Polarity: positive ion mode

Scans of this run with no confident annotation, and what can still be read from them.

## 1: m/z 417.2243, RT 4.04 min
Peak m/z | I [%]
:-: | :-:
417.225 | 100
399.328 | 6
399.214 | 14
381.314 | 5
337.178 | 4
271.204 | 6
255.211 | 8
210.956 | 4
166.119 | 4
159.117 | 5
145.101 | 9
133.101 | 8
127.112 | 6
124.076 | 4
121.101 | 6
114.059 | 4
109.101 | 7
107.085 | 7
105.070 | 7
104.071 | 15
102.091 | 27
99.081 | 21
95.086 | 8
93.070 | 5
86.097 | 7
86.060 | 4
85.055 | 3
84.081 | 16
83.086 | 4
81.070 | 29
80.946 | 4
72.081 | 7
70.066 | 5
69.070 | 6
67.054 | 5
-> Neutral losses: H2O to 399.214. By mass alone: 159.117 C12H15+, 145.101 C11H13+, 133.101 C10H13+, 121.101 C9H13+, 109.101 C8H13+, 107.085 C8H11+, 105.070 C8H9+, 104.071 C4H10NO2+, 102.091 C5H12NO+, 99.081 C6H11O+, 95.086 C7H11+, 93.070 C7H9+, 86.097 C5H12N+, 86.060 C4H8NO+, 84.081 C5H10N+, 83.086 C6H11+, 81.070 C6H9+, 72.081 C4H10N+, 70.066 C4H8N+, 69.070 C5H9+, 67.054 C5H7+. Commonly read as 86.097 (leucine or isoleucine immonium), 84.081 (lysine or pipecolate immonium), 70.066 (proline immonium), though other structures fit. Tentative formulas, best first: C19H33N2O8+ 0.19.

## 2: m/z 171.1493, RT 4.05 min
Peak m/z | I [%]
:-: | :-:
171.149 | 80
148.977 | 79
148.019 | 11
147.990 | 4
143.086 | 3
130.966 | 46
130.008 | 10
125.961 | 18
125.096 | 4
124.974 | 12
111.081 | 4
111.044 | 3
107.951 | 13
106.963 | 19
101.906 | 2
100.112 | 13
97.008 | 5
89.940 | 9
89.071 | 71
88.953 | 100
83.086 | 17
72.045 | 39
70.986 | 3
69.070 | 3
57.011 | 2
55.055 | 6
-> Likely formula C9H18N2O ([M+H]+, ion C9H19N2O+). Much of the strong signal is not assigned to this ion.

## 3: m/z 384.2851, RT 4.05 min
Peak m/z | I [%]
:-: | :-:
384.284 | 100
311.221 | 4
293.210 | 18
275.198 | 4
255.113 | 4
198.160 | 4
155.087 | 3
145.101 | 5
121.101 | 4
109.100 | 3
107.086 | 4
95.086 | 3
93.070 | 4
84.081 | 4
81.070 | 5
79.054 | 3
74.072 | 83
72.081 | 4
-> Best ion formula, uncertain: C20H38N3O4+.
Peak assignments: 72.081 C4H10N+; 81.070 C6H9+; 84.081 C5H10N+; 93.070 C7H9+; 107.086 C8H11+; 109.100 C8H13+; 121.101 C9H13+; 145.101 C11H13+; 198.160 C10H20N3O+; 293.210 C18H29O3+ (C2H9N3O lost); 384.284 C20H38N3O4+ (precursor)

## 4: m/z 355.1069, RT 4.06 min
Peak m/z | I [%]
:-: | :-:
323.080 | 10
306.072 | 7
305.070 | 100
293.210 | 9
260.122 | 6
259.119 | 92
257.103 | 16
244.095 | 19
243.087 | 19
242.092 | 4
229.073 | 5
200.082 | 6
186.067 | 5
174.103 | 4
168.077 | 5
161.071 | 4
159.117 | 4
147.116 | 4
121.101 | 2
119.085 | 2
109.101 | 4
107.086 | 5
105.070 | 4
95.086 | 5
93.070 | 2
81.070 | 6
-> Likely formula C14H18N4O5S ([M+H]+, ion C14H19N4O5S+).
Peak assignments: 81.070 C6H9+; 95.086 C7H11+; 105.070 C8H9+; 107.086 C8H11+; 109.101 C8H13+; 159.117 C12H15+; 168.077 C7H10N3O2+; 186.067 C10H8N3O+; 200.082 C11H10N3O+; 242.092 C13H12N3O2+; 243.087 C12H11N4O2+; 244.095 C12H12N4O2+•; 257.103 C13H13N4O2+ (CH6O3S lost); 259.119 C13H15N4O2+ (CH4O3S lost); 305.070 C13H13N4O3S+ (CH6O2 lost); 323.080 C13H15N4O4S+ (CH4O lost)

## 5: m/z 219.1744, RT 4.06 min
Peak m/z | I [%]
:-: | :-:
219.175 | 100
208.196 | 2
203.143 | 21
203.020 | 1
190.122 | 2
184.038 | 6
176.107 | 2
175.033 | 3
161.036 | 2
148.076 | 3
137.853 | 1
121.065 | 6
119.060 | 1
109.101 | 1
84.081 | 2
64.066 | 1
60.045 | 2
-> Best ion formula, uncertain: C15H23O+.
Peak assignments: 109.101 C8H13+; 121.065 C8H9O+ (C7H14 lost); 203.143 C14H19O+ (CH4 lost); 219.175 C15H23O+ (precursor)

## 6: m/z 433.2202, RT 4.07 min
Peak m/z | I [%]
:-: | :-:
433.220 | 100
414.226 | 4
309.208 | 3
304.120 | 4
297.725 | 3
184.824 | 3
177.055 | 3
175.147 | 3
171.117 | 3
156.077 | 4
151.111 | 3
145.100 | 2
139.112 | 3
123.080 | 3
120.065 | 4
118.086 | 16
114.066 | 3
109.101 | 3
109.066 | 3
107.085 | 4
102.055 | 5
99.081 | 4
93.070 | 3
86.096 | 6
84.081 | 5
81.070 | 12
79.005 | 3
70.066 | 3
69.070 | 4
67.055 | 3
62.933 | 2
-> By mass alone: 171.117 C13H15+, 156.077 C6H10N3O2+, 139.112 C9H15O+, 120.065 C4H10NO3+, 118.086 C5H12NO2+, 114.066 C4H8N3O+, 109.101 C8H13+, 107.085 C8H11+, 102.055 C4H8NO2+, 99.081 C6H11O+, 93.070 C7H9+, 86.096 C5H12N+, 84.081 C5H10N+, 81.070 C6H9+, 70.066 C4H8N+, 69.070 C5H9+, 67.055 C5H7+. Commonly read as 86.096 (leucine or isoleucine immonium), 84.081 (lysine or pipecolate immonium), 70.066 (proline immonium), though other structures fit.

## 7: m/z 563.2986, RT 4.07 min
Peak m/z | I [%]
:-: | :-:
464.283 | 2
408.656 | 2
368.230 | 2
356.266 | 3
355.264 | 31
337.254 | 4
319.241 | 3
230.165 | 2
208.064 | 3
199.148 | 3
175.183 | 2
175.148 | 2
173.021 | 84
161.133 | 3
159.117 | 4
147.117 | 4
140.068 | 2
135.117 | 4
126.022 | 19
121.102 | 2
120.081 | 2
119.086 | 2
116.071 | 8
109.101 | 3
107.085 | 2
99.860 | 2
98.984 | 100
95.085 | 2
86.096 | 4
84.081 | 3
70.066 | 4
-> Best ion formula, uncertain: C27H48O10P+.
Peak assignments: 98.984 H4O4P+; 173.021 C3H10O6P+; 355.264 C24H35O2+

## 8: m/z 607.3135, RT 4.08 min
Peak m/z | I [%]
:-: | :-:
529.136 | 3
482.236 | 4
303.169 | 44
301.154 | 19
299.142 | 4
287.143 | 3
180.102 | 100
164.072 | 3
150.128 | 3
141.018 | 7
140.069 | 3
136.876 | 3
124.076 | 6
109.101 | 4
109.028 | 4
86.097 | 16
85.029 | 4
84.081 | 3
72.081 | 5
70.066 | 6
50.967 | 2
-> Likely formula C33H42N4O7 ([M+H]+, ion C33H43N4O7+). Class: Tetrapyrroles and derivatives.
Peak assignments: 70.066 C4H8N+; 72.081 C4H10N+; 86.097 C5H12N+; 109.101 C8H13+; 124.076 C7H10NO+; 141.018 C6H5O4+; 180.102 C10H14NO2+; 301.154 C17H21N2O3+; 303.169 C17H23N2O3+

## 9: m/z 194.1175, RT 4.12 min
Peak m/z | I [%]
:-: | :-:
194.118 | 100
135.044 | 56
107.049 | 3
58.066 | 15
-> [M]+ of C11H16NO2; best candidate, uncertain: (4-carboxyphenyl)methyl-trimethylazanium, C[N+](C)(C)Cc1ccc(C(=O)O)cc1.
Peak assignments: 58.066 C3H8N+; 107.049 C7H7O+ (C4H9NO lost); 135.044 C8H7O2+ (C3H9N lost); 194.118 C11H16NO2+ (precursor)
Candidates for C11H16NO2 [M]+, with the chance of each: (4-carboxyphenyl)methyl-trimethylazanium, C[N+](C)(C)Cc1ccc(C(=O)O)cc1, p=58%; (3-carboxyphenyl)methyl-trimethylazanium, C[N+](C)(C)Cc1cccc(C(=O)O)c1, p=6%; not listed, p=36%

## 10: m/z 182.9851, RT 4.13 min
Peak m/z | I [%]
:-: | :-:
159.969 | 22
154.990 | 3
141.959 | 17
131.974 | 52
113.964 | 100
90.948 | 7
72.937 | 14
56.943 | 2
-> Reads as inorganic or metal-containing ion.

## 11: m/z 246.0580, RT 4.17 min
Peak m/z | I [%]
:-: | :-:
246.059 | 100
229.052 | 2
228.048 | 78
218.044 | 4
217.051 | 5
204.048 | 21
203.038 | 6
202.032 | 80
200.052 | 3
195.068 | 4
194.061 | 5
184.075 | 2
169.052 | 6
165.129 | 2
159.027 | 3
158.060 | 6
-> Likely formula C13H11NO2S ([M+H]+, ion C13H12NO2S+).
Peak assignments: 158.060 C10H8NO+ (C3H4OS lost); 194.061 C13H8NO+ (H4OS lost); 202.032 C11H8NOS+ (C2H4O lost); 204.048 C11H10NOS+ (C2H2O lost); 228.048 C13H10NOS+ (H2O lost); 246.059 C13H12NO2S+ (precursor)

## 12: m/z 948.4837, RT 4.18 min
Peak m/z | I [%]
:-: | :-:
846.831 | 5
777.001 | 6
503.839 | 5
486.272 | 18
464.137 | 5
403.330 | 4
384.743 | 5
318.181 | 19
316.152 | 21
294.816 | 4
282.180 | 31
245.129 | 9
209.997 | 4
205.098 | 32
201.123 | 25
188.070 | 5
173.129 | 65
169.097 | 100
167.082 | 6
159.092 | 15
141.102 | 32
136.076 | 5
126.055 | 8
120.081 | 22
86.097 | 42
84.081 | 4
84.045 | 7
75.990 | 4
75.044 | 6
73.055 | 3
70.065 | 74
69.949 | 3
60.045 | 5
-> Likely formula C47H65N9O12 ([M+H]+, ion C47H66N9O12+).
Peak assignments: 60.045 C2H6NO+; 70.065 C4H8N+; 75.044 C3H7O2+; 84.045 C4H6NO+; 86.097 C5H12N+; 120.081 C8H10N+; 126.055 C6H8NO2+; 136.076 C8H10NO+; 141.102 C7H13N2O+; 159.092 C10H11N2+; 167.082 C8H11N2O2+; 169.097 C8H13N2O2+; 173.129 C8H17N2O2+; 188.070 C11H10NO2+; 201.123 C9H17N2O3+; 205.098 C11H13N2O2+; 245.129 C14H17N2O2+; 282.180 C14H24N3O3+; 318.181 C17H24N3O3+

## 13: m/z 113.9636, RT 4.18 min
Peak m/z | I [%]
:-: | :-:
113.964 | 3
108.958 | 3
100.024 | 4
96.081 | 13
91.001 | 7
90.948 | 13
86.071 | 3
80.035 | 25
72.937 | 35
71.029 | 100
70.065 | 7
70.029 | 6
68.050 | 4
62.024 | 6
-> Likely iron adduct ion: FeC2H4NO+. This scan alone may not settle the call.

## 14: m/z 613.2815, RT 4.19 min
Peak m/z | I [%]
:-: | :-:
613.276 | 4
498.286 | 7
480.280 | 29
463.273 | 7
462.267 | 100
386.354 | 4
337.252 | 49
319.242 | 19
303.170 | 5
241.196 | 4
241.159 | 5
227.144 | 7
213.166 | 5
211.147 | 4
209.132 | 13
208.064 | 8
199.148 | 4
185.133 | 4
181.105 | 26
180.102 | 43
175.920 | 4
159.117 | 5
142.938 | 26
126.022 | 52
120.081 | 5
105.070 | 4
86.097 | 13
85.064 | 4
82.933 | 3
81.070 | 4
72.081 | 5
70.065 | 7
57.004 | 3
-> Tentatively 3-Sulfocholyltaurine, CC(CCC(=O)NCCS(=O)(=O)O)C1CCC2C3C(O)CC4CC(OS(=O)(=O)O)CCC4(C)C3CC(O)C12C or a related isomer (C26H45NO10S2, [M+NH4]+). Class: Steroids and steroid derivatives.
Peak assignments: 70.065 C4H8N+; 72.081 C4H10N+; 81.070 C6H9+; 85.064 C5H9O+; 86.097 C5H12N+; 105.070 C8H9+; 120.081 C8H10N+; 126.022 C2H8NO3S+; 159.117 C12H15+; 180.102 C10H14NO2+; 181.105 C11H17S+; 185.133 C14H17+; 199.148 C15H19+; 208.064 C7H14NO4S+; 211.147 C16H19+; 227.144 C16H19O+; 241.159 C17H21O+; 241.196 C18H25+; 303.170 C17H23N2O3+; 613.276 C26H49N2O10S2+ (precursor)
Candidates for C26H45NO10S2 [M+NH4]+, with the chance of each: 3-Sulfocholyltaurine, CC(CCC(=O)NCCS(=O)(=O)O)C1CCC2C3C(O)CC4CC(OS(=O)(=O)O)CCC4(C)C3CC(O)C12C, p=13%; CC(CCC(=O)NCCS(=O)(=O)O)C1CCC2C3C(OS(=O)(=O)O)CC4CC(O)CCC4(C)C3CC(O)C12C, p=6%; CC(CCC(=O)NCCS(=O)(=O)O)C1CCC2C3C(OS(=O)(=O)O)C(O)C4CC(O)CCC4(C)C3CCC12C, p=4%; not listed, p=77%

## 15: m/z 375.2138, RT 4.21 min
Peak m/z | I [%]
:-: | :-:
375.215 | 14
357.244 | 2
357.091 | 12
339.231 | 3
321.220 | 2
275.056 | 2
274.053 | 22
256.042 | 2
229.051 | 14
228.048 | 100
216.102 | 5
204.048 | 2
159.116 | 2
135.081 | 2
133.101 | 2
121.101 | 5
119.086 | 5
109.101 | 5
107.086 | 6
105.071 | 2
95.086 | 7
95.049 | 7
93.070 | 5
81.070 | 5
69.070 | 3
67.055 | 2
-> The ion is C20H32NaO5+. This scan alone may not settle the call. Much of the strong signal is not assigned to this ion.

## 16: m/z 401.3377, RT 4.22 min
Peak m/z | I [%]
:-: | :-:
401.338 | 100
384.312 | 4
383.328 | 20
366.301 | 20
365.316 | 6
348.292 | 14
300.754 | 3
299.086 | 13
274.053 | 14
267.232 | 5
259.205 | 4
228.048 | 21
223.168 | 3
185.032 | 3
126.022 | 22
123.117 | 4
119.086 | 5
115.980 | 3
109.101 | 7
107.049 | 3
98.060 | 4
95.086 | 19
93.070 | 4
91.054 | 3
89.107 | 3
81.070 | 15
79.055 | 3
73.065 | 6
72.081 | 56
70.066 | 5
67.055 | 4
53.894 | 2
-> Best ion formula, uncertain: C22H45N2O4+.
Peak assignments: 67.055 C5H7+; 70.066 C4H8N+; 72.081 C4H10N+; 73.065 C4H9O+; 79.055 C6H7+; 81.070 C6H9+; 89.107 C4H13N2+; 91.054 C7H7+; 93.070 C7H9+; 95.086 C7H11+; 98.060 C5H8NO+; 107.049 C7H7O+; 109.101 C8H13+; 119.086 C9H11+; 123.117 C9H15+; 267.232 C17H31O2+; 365.316 C22H41N2O2+ (2 H2O lost); 366.301 C22H40NO3+ (H2O + NH3 lost); 383.328 C22H43N2O3+ (H2O lost); 384.312 C22H42NO4+ (NH3 lost); 401.338 C22H45N2O4+ (precursor)
Candidates for C22H41NO4 [M+NH4]+, with the chance of each: CCCCCCCCC=CCCCCCCCC(=O)NC(CO)C(=O)OC, p=9%; not listed, p=91%
